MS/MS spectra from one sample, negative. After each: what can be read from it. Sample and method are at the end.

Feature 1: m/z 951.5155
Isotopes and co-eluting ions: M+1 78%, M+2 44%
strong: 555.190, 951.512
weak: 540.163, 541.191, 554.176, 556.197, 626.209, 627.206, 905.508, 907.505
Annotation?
Mass differences fit CH2O2 to 905.508. No confident formula. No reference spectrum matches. Observed at 273 s. CE 20.

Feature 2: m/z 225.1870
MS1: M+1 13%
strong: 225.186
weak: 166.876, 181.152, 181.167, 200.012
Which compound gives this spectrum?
Best ion formula, uncertain: C14H25O2-. Observed at 273 s. CE 20.

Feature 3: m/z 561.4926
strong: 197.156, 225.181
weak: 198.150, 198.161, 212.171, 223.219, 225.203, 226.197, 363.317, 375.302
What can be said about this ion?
Best ion formula, uncertain: C36H65O4-. A better scan would help confirm this. Observed at 273 s. CE 20.

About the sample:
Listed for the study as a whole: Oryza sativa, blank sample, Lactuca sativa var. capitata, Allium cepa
Acquired on: Waters Xevo G2 Q-Tof
Run details: tissue: shoot system; organism: Houttuynia cordata
Project: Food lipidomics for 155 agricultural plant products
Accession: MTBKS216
